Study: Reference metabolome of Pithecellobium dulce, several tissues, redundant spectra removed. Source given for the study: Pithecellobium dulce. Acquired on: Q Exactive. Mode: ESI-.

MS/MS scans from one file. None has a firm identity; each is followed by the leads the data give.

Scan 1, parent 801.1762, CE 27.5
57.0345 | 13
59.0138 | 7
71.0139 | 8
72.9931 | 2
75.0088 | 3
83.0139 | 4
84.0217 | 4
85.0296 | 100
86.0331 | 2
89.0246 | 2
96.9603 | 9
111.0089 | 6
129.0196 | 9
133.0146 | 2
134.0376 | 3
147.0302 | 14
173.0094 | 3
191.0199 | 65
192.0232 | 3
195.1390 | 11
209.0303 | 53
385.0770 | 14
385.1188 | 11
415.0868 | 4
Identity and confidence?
Low-mass fragments fit 147.0302 C5H7O5-, 85.0296 C4H5O2-, 57.0345 C3H5O-. No formula scored well. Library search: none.

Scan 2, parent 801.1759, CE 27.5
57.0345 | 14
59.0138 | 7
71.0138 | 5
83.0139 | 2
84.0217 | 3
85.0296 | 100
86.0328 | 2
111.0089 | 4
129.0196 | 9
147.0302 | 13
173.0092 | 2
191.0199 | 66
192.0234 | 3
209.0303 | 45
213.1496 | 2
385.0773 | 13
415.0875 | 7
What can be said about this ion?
Low-mass fragments fit 147.0302 C5H7O5-, 85.0296 C4H5O2-, 57.0345 C3H5O-. No formula scored well. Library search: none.

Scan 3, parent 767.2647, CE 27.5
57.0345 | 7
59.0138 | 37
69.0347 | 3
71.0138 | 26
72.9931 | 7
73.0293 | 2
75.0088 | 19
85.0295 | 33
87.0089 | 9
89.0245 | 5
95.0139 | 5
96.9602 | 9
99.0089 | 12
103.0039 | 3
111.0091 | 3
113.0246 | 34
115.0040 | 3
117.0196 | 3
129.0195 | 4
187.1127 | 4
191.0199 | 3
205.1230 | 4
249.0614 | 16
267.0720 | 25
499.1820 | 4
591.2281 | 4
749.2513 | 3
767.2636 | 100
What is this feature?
Assigned ions: 267.0720 C9H15O9-, 113.0246 C5H5O3-, 85.0295 C4H5O2-, 75.0088 C2H3O3-, 71.0138 C3H3O2-, 59.0138 C2H3O2-. C32H47O21-; most likely C32H48O21 as [M-H]-. No structure assigned.

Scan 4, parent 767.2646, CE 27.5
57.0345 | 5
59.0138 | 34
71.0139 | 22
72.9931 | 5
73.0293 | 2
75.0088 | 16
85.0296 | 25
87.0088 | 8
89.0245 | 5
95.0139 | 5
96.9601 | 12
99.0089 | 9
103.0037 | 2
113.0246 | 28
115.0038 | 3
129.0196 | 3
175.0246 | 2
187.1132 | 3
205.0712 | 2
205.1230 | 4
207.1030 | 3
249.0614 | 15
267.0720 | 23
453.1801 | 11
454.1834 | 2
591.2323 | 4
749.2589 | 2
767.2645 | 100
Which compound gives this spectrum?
Losses from the precursor: C6H8O6 to 591.2323. C32H47O21-; most likely C32H48O21 as [M-H]-. No structure assigned.

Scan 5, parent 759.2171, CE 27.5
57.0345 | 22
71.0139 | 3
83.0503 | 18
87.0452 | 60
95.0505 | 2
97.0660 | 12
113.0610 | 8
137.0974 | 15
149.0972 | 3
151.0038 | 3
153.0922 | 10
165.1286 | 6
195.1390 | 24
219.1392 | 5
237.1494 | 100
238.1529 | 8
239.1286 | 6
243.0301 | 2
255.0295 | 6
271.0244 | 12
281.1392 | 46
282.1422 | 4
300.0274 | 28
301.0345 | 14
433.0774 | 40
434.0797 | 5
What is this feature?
Low-mass fragments fit 87.0452 C4H7O2-, 83.0503 C5H7O-, 57.0345 C3H5O-. No formula scored well. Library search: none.

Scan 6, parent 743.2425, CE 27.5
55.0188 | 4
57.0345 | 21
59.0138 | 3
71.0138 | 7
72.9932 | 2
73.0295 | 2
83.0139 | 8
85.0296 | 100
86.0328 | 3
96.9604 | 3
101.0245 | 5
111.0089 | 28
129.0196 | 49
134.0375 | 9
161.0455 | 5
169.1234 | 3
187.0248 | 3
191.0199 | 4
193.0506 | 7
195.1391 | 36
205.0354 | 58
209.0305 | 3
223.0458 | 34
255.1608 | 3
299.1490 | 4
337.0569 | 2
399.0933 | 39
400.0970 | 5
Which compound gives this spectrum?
Low-mass fragments fit 129.0196 C5H5O4-, 111.0089 C5H3O3-, 85.0296 C4H5O2-. No formula scored well. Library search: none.

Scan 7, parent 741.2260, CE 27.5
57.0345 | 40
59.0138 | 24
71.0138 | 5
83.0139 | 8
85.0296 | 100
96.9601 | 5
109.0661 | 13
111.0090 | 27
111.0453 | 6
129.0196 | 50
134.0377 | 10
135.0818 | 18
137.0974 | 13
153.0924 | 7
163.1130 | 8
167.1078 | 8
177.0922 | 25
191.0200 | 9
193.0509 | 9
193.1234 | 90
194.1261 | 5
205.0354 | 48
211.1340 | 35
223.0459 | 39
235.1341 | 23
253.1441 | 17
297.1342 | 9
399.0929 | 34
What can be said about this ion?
Low-mass fragments fit 129.0196 C5H5O4-, 85.0296 C4H5O2-, 57.0345 C3H5O-. Ranked ion formulas (unconfirmed): C33H41O19- (score 0.47, explains 100%). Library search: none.

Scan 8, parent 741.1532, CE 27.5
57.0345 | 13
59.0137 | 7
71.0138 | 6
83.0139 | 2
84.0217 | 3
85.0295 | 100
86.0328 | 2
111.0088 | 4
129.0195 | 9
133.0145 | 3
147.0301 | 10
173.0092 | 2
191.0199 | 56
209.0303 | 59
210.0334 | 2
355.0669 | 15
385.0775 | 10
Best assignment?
Best ion formula, uncertain: C31H33O21-.
